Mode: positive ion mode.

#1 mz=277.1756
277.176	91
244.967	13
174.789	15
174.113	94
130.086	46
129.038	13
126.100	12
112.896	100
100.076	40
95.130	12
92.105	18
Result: Tentative composition C12H25N2O5+. This scan alone may not settle the call. The spectrum may be mixed. Retention 34 s. CE 30.

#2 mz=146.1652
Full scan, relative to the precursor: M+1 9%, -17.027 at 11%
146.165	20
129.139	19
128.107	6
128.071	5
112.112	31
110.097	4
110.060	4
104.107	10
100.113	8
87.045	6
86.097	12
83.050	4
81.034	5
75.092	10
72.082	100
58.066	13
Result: Likely spermidine, NCCCCNCCCN (C7H19N3, [M+H]+). Class: Organonitrogen compounds. (p = 0.89). Retention 43 s. CE 30.
Ranked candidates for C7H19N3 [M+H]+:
- 0.89 spermidine, NCCCCNCCCN
- 0.11 not listed
Assigned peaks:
- 58.066: C3H8N+
- 72.082: C4H10N+ (*CCCCN)
- 75.092: C3H11N2+
- 86.097: C5H12N+
- 100.113: C6H14N+
- 129.139: C7H17N2+
- 146.165: C7H20N3+ (precursor)

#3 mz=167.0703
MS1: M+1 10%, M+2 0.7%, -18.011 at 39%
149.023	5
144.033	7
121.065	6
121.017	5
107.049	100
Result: [M+H]+ of C9H10O3; best candidate, uncertain: 3-(4-hydroxyphenyl)propionic acid, O=C(O)CCc1ccc(O)cc1. (p = 0.52). Retention 39 s. CE 30.
Ranked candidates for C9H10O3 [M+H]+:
- 0.52 3-(4-hydroxyphenyl)propionic acid, O=C(O)CCc1ccc(O)cc1
- 0.09 methyl 4-hydroxyphenylacetate, COC(=O)Cc1ccc(O)cc1
- 0.39 not listed
Assigned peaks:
- 107.049: C7H7O+
- 121.065: C8H9O+

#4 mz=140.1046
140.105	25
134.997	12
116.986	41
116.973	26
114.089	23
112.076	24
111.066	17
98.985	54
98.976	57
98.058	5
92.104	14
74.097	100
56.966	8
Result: No formula scored well. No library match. The spectrum may be mixed. Retention 30 s. CE 30.

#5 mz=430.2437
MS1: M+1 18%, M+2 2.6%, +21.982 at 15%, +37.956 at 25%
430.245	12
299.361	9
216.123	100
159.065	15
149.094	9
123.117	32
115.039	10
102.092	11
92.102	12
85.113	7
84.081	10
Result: Likely COC(=O)CCC(=O)OCCN1C(C)(C)CC(OC(=O)CCC(=O)OC)CC1(C)C (C21H35NO8, [M+H]+). (p = 0.75). Retention 35 s. CE 30.
Ranked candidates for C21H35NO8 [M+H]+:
- 0.75 COC(=O)CCC(=O)OCCN1C(C)(C)CC(OC(=O)CCC(=O)OC)CC1(C)C
- 0.25 not listed
Assigned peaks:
- 84.081: C5H10N+ tetrahydropyridinium (piperidine type)
- 102.092: C5H12NO+
- 115.039: C5H7O3+ (*C(=O)CCC(=O)OC)
- 123.117: C9H15+
- 159.065: C7H11O4+ (*CCOC(=O)CCC(=O)OC)
- 216.123: C10H18NO4+
- 430.245: C21H36NO8+ (precursor)

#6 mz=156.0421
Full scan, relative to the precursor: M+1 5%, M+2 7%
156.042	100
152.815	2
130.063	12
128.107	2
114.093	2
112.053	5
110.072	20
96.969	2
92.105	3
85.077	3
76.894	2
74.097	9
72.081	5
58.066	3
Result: Neutral losses: CO2 to 112.053, C3H9N to 96.969, H3PO4 to 58.066. No formula scored well. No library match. Retention 30 s. CE 30.

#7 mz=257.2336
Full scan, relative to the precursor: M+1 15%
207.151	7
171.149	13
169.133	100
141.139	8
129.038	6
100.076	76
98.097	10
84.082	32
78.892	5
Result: C13H29N4O+; most likely C13H28N4O as [M+H]+. No structure assigned. (p = 0.73). Retention 43 s. CE 30.
Assigned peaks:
- 84.082: C5H10N+
- 98.097: C6H12N+
- 100.076: C5H10NO+
- 141.139: C8H17N2+
- 169.133: C9H17N2O+
- 171.149: C9H19N2O+

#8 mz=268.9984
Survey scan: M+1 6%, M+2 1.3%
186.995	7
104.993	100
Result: Likely salt cluster ion: C6H9O6Na4+. (p = 0.97). Retention 34 s. CE 30.

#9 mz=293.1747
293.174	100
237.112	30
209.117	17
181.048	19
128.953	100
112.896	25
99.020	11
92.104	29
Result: Tentative composition C17H25O4+. Another ion of the same compound would help confirm this. The spectrum may be mixed. Retention 31 s. CE 30.

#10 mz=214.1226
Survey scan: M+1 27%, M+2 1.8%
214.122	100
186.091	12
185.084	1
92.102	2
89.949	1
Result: C14H16NO+; most likely C14H15NO as [M+H]+. No structure assigned. (p = 0.76). Retention 41 s. CE 30.
Assigned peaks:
- 185.084: C12H11NO+•
- 186.091: C12H12NO+
- 214.122: C14H16NO+ (precursor)

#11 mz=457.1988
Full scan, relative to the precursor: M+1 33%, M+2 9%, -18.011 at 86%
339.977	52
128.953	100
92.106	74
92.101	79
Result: Composition C24H34KO6+; not identified further. Another ion of the same compound would help confirm this. Much of the strong signal is not assigned to this ion. Retention 31 s. CE 30.

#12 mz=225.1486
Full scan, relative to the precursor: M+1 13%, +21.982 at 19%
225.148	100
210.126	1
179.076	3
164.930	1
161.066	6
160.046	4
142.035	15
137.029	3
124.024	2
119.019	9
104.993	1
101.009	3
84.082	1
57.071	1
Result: Tentative composition C13H21O3+. The call may need more than this one scan. Retention 32 s. CE 30.

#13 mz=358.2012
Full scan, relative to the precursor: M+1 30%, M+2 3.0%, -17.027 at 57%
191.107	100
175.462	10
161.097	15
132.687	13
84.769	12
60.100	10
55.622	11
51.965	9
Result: [M+NH4]+ of C21H24O4; best candidate, uncertain: Bisphenol A diglycidyl ether, CC(C)(c1ccc(OCC2CO2)cc1)c1ccc(OCC2CO2)cc1. Class: Benzene and substituted derivatives. (p = 0.60). Retention 36 s. CE 30.
Ranked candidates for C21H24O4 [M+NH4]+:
- 0.60 Bisphenol A diglycidyl ether, CC(C)(c1ccc(OCC2CO2)cc1)c1ccc(OCC2CO2)cc1
- 0.40 not listed
Assigned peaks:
- 161.097: C11H13O+
- 191.107: C12H15O2+

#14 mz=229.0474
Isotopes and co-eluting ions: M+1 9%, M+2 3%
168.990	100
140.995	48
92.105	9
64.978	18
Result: Tentative composition C6H14O7P+. This scan alone may not settle the call. (p = 0.80). Retention 35 s. CE 30.
Assigned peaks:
- 140.995: C2H6O5P+
- 168.990: C3H6O6P+

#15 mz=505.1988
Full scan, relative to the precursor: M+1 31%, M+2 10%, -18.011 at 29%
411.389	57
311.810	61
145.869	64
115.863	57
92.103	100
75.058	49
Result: Tentative composition C28H34KO6+. Another ion of the same compound would help confirm this. Much of the strong signal is not assigned to this ion. Retention 31 s. CE 30.

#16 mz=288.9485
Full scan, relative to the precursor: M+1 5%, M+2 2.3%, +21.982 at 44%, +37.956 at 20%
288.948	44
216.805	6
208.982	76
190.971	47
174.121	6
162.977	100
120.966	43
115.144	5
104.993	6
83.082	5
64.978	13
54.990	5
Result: [M+Na]+ of C3H8O10P2; best candidate, uncertain: 2,3-Bisphosphoglyceric acid, O=C(O)C(COP(=O)(O)O)OP(=O)(O)O. (p = 0.59). Retention 32 s. CE 30.
Ranked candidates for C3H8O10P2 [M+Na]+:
- 0.59 2,3-Bisphosphoglyceric acid, O=C(O)C(COP(=O)(O)O)OP(=O)(O)O
- 0.24 1,3-Bisphosphoglyceric acid, O=C(OP(=O)(O)O)C(O)COP(=O)(O)O
- 0.04 O=C(O)C(O)COP(=O)(O)OP(=O)(O)O
- 0.04 phosphono 3-hydroxy-2-phosphonooxypropanoate, O=C(OP(=O)(O)O)C(CO)OP(=O)(O)O
- 0.09 not listed
Assigned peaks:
- 162.977: C2H5NaO5P+
- 190.971: C3H5NaO6P+
- 208.982: C3H7NaO7P+
- 288.948: C3H8NaO10P2+ (precursor)

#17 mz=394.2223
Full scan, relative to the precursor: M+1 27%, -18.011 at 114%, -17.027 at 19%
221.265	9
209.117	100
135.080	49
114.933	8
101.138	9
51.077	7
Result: Likely Bisphenol A bis(2,3-dihydroxypropyl) ether, CC(C)(c1ccc(OCC(O)CO)cc1)c1ccc(OCC(O)CO)cc1 (C21H28O6, [M+NH4]+). Class: Benzene and substituted derivatives. (p = 0.84). Retention 40 s. CE 30.
Ranked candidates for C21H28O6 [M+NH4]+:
- 0.84 Bisphenol A bis(2,3-dihydroxypropyl) ether, CC(C)(c1ccc(OCC(O)CO)cc1)c1ccc(OCC(O)CO)cc1
- 0.16 not listed
Assigned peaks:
- 135.080: C9H11O+
- 209.117: C12H17O3+ (*C(C)(C)c1ccc(OCC(O)CO)cc1)

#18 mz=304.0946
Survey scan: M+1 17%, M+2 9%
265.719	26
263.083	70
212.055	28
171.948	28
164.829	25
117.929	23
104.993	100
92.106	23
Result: Composition C14H19KNO4+; not identified further. Another ion of the same compound would help confirm this. Much of the strong signal is not assigned to this ion. Retention 36 s. CE 30.

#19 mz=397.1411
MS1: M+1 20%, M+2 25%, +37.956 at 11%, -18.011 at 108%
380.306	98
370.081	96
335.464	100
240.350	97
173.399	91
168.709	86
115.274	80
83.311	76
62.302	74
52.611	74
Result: Composition C21H26KO5+; not identified further. Another ion of the same compound would help confirm this. Much of the strong signal is not assigned to this ion. Retention 35 s. CE 30.

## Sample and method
Source: Homo sapiens
Instrument: Thermo Q Exactive Orbitrap
Extract: MeOH:MeCN:H2O (5:3:2)
Material: cultured CD34+-derived reticulocytes
Method: lipidomics, positive mode
Title: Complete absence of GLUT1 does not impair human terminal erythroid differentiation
